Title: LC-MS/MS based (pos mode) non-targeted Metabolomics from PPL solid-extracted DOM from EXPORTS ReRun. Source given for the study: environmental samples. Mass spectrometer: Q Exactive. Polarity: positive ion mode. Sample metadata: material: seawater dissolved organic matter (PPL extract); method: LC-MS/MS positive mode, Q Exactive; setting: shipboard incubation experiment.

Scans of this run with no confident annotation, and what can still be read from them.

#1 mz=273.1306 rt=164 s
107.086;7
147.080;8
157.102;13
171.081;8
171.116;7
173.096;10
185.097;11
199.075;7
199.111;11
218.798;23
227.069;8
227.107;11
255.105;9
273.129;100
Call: Small ions: 157.102 C12H13+, 107.086 C8H11+. No formula scored well. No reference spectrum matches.

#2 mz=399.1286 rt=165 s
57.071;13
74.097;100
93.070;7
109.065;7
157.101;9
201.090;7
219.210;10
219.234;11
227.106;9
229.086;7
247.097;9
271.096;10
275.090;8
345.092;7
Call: Best ion formula, uncertain: C18H23O10+. A better scan would help confirm this. Some main peaks are unassigned, so the spectrum may be mixed.

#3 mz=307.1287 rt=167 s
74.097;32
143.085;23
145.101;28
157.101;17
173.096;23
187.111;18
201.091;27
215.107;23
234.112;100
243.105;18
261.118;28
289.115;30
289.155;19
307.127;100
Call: Small ions: 157.101 C12H13+, 145.101 C11H13+, 74.097 C4H12N+. No formula scored well. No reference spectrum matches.

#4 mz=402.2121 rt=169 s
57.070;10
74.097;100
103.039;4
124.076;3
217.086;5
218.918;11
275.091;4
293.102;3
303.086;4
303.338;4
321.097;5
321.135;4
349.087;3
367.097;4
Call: Formula candidates: C19H32NO8+ (51% of fragment height). Assuming C19H32NO8+: peaks explained: 217.086 C13H13O3+, 103.039 C4H7O3+, 57.070 C4H9+. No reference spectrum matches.

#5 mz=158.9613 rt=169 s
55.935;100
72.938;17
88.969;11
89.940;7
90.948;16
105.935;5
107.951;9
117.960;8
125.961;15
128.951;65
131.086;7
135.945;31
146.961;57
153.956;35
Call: Reads as inorganic or metal-containing ion. Estimated probability 0.80.

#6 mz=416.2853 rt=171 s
57.071;8 C4H9+
74.097;100
87.045;2
89.060;21 C4H9O2+
133.086;15 C6H13O3+
153.055;3
177.112;4 C8H17O4+
205.084;2
219.899;3
219.921;6
247.096;3
317.102;5
335.114;4
363.103;3
Call: Best ion formula, uncertain: C18H42NO9+. Estimated probability 0.50.

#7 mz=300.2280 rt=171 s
74.097;13 C4H12N+
107.086;3
114.092;100 C6H12NO+
121.102;4
131.118;6 C6H15N2O+
194.080;4
208.096;7
219.233;17
222.112;3
226.106;3
227.175;7 C12H23N2O2+
236.090;4
246.074;4
282.095;4
Call: C15H30N3O3+; most likely C15H29N3O3 as [M+H]+. No structure assigned. Likely class: Carboxylic acids and derivatives. A better scan would help confirm this. Estimated probability 0.89.

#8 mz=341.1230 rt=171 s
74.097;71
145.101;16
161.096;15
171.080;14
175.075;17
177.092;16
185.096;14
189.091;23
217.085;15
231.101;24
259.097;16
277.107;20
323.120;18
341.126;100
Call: Mass differences fit CH2O2 + H2O to 277.107. Small ions: 74.097 C4H12N+. No formula scored well. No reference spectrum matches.

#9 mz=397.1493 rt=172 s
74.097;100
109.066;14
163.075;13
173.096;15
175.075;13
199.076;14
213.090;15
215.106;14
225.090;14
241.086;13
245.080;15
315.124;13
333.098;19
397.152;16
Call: C19H25O9+; most likely C19H24O9 as [M+H]+. No structure assigned.

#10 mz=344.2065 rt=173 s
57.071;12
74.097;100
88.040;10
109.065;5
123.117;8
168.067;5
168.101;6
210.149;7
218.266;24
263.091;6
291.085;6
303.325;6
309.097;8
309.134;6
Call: Formula candidates: C17H30NO6+ (51% of fragment height). Assuming C17H30NO6+: fragments: 210.149 C12H20NO2+, 168.067 C8H10NO3+, 123.117 C9H15+, 109.065 C7H9O+, 57.071 C4H9+. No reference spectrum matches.

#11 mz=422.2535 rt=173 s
57.071;12 C4H9+
74.097;100 C4H12N+
131.850;6
150.128;11 C10H16N+
212.151;6
219.001;28
303.309;7
303.343;8
344.222;18 C21H30NO3+
352.798;7
358.094;7
362.231;28
404.132;8
404.243;7
Call: Best ion formula, uncertain: C23H36NO6+. Estimated probability 0.87.

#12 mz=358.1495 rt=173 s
57.070;9 C4H9+
74.097;100
148.112;57
203.107;4
225.047;5
231.099;4
259.095;5
263.094;4
277.106;6
305.102;6
305.136;3
323.113;5 C16H19O7+
340.103;3
341.123;4
Call: Best ion formula, uncertain: C16H24NO8+. Estimated probability 0.68.

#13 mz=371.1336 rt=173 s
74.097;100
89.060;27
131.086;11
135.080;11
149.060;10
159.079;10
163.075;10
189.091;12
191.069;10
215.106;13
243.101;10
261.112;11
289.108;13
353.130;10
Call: The ion is C17H23O9+. A better scan would help confirm this.

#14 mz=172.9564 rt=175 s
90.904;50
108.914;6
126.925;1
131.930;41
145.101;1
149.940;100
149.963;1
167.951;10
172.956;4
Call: Reads as inorganic or metal-containing ion. Estimated probability 0.80.

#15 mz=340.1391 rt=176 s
57.070;10 C4H9+
74.097;100 C4H12N+
96.081;31 C6H10N+
114.092;51 C6H12NO+
138.091;11 C8H12NO+
209.164;11
227.174;10
262.107;12 C14H16NO4+
276.089;10
276.122;12
304.118;10 C16H18NO5+
322.128;26
322.249;11
340.140;17 precursor
Call: Best ion formula, uncertain: C16H22NO7+. Estimated probability 0.83.

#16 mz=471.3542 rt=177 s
74.097;52 C4H12N+
96.081;11 C6H10N+
100.112;14 C6H14N+
114.092;45 C6H12NO+
209.166;18 C12H21N2O+
210.149;10 C12H20NO2+
217.947;17
227.176;16 C12H23N2O2+
228.160;23 C12H22NO3+
245.186;14 C12H25N2O3+
340.257;11
358.269;18
453.341;11
471.354;100 precursor
Call: Tentatively NCCCCCC(=O)NCCCCCC(=O)NCCCCCC(=O)NCCCCCC(=O)O (C24H46N4O5, [M+H]+). Estimated probability 0.51.
Possible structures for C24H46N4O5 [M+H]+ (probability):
  NCCCCCC(=O)NCCCCCC(=O)NCCCCCC(=O)NCCCCCC(=O)O 0.51
  not listed 0.49

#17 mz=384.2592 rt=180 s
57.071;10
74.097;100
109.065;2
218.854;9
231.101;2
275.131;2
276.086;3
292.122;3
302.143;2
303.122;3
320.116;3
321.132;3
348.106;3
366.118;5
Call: Small ions: 74.097 C4H12N+. Formula candidates: C17H38NO8+ (30% of fragment height). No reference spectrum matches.

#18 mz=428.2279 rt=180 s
57.071;9 C4H9+
74.097;100 C4H12N+
278.175;21
302.107;3
329.102;4
338.196;20
347.111;5
350.195;3
375.106;5
393.115;4
410.159;3
410.219;16 C21H32NO7+
411.129;3
428.232;5 precursor
Call: Best ion formula, uncertain: C21H34NO8+. Estimated probability 0.61.

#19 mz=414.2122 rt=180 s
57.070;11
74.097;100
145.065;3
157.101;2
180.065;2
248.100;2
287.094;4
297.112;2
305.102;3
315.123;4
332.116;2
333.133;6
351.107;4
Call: Formula candidates: C20H32NO8+ (64% of fragment height). Assuming C20H32NO8+: assigned ions: 333.133 C18H21O6+, 315.123 C18H19O5+, 57.070 C4H9+. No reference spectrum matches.

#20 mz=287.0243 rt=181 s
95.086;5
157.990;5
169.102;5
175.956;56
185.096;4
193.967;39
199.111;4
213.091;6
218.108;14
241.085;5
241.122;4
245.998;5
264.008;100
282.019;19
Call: No formula scored well. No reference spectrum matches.

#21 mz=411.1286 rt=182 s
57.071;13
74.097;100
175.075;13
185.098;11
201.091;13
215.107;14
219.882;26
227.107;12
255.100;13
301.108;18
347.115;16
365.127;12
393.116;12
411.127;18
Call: C19H23O10+; most likely C19H22O10 as [M+H]+. No structure assigned.

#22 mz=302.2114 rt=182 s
56.050;1 C3H6N+
65.973;1
74.097;14 C4H12N+
75.043;1
87.098;1
98.060;1 C5H8NO+
149.097;1 C10H13O+
151.938;1
202.877;1
228.103;1
242.128;1
282.762;1
302.211;100 precursor
Call: Best ion formula, uncertain: C19H28NO2+. Estimated probability 0.76.

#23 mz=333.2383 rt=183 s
74.097;82 C4H12N+
114.092;100 C6H12NO+
157.101;15 C12H13+
159.080;16 C11H11O+
169.101;16 C13H13+
185.096;20
201.092;17
213.091;18
227.107;21
241.086;15
241.122;17
287.092;14
287.129;27
315.128;20
Call: C16H33N2O5+; most likely C16H29NO5 as [M+NH4]+. No structure assigned. A better scan would help confirm this. Estimated probability 0.81.

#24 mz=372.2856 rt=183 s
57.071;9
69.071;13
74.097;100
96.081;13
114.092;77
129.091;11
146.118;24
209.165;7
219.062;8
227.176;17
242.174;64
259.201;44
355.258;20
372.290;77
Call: Small ions: 146.118 C7H16NO2+, 129.091 C7H13O2+, 114.092 C6H12NO+, 96.081 C6H10N+, 74.097 C4H12N+, 69.071 C5H9+, 57.071 C4H9+. No formula scored well. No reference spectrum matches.

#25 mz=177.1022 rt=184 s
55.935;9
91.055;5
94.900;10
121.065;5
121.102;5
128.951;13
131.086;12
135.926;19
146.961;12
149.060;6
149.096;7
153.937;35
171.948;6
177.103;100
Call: Best ion formula, uncertain: C10H13N2O+.

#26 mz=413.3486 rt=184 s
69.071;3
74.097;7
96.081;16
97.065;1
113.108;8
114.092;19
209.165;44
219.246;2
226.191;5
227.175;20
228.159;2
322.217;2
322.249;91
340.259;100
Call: Formula candidates: C22H45N4O3+ (78% of fragment height). The first would be C22H44N4O3 as [M+H]+. Assuming C22H45N4O3+: main product ions: 340.259 C18H34N3O3+, 227.175 C12H23N2O2+, 226.191 C12H24N3O+, 209.165 C12H21N2O+, 114.092 C6H12NO+, 113.108 C6H13N2+, 96.081 C6H10N+, 74.097 C4H12N+. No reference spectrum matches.

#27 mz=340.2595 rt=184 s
69.071;11 C5H9+
74.097;5 C4H12N+
79.055;2
96.081;48 C6H10N+
97.065;3
113.108;24 C6H13N2+
114.092;56 C6H12NO+
115.076;2
209.165;84 C12H21N2O+
226.191;11 C12H24N3O+
227.175;36 C12H23N2O2+
228.159;4
322.249;100
340.259;72 precursor
Call: The ion is C18H34N3O3+. Likely class: Lactams. Estimated probability 0.99.

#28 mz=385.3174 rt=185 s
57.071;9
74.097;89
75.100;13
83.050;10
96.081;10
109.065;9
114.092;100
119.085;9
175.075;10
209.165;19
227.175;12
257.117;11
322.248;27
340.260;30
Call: Mass differences fit C2H7N to 340.260. Small ions: 119.085 C9H11+, 114.092 C6H12NO+, 109.065 C7H9O+, 96.081 C6H10N+, 83.050 C5H7O+, 74.097 C4H12N+. Formula candidates: C20H41N4O3+ (74% of fragment height). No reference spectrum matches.

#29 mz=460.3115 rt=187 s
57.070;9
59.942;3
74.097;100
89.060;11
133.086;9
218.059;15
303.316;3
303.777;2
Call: Small ions: 133.086 C6H13O3+, 89.060 C4H9O2+, 74.097 C4H12N+, 57.070 C4H9+. No formula scored well. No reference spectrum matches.
